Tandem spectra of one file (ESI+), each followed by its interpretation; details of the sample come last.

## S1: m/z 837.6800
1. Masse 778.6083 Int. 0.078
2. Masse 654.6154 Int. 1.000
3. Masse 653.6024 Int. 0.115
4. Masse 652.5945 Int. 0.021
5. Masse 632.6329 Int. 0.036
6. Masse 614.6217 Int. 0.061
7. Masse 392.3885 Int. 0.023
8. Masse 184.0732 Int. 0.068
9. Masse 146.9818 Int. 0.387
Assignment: Probably SM 42:1;O2, C47H95N2O6P, as [M+Na]+. Eluted at 3924 s.
Peak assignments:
146.9818 C2H5NaO4P+
778.6083 C44H86NNaO6P+ (C3H9N lost)

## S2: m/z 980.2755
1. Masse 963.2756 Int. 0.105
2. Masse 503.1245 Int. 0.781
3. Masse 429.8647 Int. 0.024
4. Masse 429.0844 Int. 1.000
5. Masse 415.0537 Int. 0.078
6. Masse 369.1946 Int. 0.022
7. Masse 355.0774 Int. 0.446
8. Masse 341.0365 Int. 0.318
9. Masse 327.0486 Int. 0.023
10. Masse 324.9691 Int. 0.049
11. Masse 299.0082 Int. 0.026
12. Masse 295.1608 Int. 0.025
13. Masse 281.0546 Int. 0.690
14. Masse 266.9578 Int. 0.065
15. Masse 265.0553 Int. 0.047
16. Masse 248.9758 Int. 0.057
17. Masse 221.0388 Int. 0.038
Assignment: Likely siloxane background ion. A better scan would help confirm this. Eluted at 4009 s.

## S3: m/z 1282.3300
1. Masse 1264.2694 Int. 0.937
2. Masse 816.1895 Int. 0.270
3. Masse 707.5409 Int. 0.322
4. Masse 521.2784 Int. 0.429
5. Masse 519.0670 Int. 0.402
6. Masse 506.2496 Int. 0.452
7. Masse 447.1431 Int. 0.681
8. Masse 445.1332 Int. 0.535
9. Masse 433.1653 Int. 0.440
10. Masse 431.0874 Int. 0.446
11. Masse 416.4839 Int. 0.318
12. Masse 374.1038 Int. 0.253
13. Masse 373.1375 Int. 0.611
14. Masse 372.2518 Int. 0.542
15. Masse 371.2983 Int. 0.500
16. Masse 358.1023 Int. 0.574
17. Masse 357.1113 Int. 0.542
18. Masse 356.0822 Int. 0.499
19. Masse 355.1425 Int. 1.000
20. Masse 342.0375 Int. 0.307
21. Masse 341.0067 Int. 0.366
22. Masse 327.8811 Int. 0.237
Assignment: Ion formula probably C63H58Cl2N9O17+. Eluted at 3931 s.

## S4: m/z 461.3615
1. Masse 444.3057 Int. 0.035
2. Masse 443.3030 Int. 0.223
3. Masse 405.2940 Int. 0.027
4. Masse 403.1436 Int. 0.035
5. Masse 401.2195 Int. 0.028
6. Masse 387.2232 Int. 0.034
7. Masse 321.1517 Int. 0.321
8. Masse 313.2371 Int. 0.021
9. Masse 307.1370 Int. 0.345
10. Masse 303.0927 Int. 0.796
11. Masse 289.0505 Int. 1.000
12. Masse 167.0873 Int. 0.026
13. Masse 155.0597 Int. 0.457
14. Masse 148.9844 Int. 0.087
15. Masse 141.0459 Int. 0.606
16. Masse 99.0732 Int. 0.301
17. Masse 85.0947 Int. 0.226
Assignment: Composition C29H49O4+; not identified further. A better scan would help confirm this. Much of the strong signal is not assigned to this ion. Eluted at 3877 s.

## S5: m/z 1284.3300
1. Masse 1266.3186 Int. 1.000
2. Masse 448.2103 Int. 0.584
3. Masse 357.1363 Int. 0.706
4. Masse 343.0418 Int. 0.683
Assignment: Ion formula probably C63H58Cl2N9O17+. What was isolated is the M+2 isotope of that ion. Eluted at 3940 s.

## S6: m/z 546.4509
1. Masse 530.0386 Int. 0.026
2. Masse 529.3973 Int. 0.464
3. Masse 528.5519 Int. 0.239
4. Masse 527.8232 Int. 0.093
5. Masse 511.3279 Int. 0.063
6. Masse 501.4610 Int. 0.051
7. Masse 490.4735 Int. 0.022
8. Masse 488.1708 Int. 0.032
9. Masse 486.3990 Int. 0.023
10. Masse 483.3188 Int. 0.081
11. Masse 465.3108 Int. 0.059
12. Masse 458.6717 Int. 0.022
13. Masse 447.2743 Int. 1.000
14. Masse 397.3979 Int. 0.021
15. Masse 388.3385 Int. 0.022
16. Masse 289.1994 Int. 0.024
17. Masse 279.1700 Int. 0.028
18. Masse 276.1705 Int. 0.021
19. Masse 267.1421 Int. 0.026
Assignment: Ion formula probably C34H60NO4+. A better scan would help confirm this. Much of the strong signal is not assigned to this ion. Eluted at 3973 s.

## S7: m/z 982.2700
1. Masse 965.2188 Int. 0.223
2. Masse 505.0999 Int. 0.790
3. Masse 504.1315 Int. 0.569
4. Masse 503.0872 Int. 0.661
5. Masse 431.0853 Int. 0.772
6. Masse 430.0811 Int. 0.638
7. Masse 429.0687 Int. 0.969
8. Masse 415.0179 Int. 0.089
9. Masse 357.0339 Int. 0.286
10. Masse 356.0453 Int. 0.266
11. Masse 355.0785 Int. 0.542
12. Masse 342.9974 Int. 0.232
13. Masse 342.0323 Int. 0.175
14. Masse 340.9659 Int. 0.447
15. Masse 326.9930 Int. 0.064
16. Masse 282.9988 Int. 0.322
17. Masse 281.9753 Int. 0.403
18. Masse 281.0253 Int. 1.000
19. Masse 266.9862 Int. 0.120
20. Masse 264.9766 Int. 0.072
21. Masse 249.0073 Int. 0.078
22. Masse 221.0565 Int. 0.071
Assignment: Likely siloxane background ion. A better scan would help confirm this. Eluted at 4010 s.

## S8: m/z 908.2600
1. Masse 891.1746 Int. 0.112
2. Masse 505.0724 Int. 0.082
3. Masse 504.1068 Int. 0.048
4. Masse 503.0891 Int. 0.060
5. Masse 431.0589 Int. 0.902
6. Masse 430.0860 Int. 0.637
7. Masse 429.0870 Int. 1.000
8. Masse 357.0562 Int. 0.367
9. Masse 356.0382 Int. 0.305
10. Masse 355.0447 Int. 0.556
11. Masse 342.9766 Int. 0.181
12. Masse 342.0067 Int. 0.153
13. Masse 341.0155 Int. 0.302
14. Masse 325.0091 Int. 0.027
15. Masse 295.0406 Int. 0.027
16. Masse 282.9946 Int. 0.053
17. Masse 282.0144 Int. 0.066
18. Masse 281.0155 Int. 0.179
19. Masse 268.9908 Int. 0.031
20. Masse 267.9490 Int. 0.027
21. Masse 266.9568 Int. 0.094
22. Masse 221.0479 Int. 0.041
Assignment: Likely siloxane background ion. A better scan would help confirm this. Eluted at 3943 s.

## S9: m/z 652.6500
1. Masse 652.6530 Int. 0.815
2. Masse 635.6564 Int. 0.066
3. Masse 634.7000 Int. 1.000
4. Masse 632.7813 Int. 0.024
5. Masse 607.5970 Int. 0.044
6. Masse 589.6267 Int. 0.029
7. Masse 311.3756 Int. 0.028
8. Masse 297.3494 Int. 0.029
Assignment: Ion formula probably C42H84NO3+. What was isolated is the M+2 isotope of that ion. Eluted at 3897 s.

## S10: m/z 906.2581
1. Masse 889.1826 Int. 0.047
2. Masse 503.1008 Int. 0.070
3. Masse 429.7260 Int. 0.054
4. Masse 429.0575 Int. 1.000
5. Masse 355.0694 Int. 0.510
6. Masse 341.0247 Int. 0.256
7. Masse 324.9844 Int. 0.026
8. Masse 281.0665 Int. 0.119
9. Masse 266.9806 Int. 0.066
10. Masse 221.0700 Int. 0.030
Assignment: Likely siloxane background ion. A better scan would help confirm this. Eluted at 3942 s.

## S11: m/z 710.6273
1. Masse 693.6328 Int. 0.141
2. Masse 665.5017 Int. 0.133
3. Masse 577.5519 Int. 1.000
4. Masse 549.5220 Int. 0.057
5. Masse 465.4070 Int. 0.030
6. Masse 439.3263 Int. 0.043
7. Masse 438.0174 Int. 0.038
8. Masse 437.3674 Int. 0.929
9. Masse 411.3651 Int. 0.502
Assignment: Composition C43H84NO6+; not identified further. A better scan would help confirm this. Eluted at 3939 s.

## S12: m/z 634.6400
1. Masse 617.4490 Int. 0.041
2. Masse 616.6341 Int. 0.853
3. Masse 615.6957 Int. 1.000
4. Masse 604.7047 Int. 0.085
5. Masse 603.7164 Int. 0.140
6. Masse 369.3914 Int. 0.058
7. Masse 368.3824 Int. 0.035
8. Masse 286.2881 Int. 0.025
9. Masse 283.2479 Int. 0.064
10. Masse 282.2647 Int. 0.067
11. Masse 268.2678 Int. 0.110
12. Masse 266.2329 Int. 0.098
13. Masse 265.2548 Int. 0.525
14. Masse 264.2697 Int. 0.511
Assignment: Composition C42H82NO2+; not identified further. What was isolated is the M+2 isotope of that ion. Eluted at 3895 s.

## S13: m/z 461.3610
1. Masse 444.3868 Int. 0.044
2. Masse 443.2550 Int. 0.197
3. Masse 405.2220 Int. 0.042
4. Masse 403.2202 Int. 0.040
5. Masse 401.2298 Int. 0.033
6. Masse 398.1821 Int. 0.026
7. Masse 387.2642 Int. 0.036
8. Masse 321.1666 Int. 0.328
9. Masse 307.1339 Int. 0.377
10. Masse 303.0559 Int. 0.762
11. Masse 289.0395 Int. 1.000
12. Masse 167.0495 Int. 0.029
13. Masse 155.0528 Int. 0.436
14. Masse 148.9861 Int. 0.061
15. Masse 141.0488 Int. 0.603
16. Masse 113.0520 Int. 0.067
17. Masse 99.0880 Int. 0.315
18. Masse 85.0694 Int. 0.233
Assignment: Ion formula probably C29H49O4+. A better scan would help confirm this. Much of the strong signal is not assigned to this ion. Eluted at 3962 s.

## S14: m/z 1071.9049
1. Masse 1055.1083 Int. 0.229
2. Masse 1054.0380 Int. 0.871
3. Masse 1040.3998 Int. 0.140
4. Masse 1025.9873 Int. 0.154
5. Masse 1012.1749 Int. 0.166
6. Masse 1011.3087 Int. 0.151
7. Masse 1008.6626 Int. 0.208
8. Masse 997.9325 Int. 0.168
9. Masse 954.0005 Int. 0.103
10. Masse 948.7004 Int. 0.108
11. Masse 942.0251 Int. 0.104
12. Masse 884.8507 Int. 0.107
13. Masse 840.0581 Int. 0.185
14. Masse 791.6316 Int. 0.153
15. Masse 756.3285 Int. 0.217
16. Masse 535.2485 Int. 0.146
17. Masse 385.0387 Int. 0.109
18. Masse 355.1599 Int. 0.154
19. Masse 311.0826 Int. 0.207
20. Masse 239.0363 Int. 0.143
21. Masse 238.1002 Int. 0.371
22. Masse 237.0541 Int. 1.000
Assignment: Composition C72H120NaO4+; not identified further. Another ion of the same compound would help confirm this. Eluted at 3932 s.

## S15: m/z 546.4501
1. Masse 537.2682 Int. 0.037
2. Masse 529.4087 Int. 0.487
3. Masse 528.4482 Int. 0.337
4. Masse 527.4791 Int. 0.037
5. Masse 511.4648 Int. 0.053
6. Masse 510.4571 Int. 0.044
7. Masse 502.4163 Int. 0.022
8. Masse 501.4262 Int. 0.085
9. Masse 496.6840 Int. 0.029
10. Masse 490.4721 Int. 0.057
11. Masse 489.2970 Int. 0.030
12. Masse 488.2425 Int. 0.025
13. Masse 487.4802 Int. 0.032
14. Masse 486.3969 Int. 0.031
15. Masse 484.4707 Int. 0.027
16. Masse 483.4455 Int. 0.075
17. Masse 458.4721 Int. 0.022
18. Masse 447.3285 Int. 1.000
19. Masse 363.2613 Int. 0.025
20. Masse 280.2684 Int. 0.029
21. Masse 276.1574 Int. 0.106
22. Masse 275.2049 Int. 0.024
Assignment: Ion formula probably C34H60NO4+. A better scan would help confirm this. Eluted at 3888 s.

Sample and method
Organism or sample type: Mus musculus
Mass spectrometer: LTQ Orbitrap Velos
Study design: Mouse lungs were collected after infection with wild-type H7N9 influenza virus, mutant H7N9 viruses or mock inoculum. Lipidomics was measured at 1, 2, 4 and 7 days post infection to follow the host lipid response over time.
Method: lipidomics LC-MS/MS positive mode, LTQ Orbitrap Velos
Material: lung
Time: 4 days
Dataset: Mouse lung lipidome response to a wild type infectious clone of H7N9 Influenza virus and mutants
Tags: omics, lipidomics, H7N9
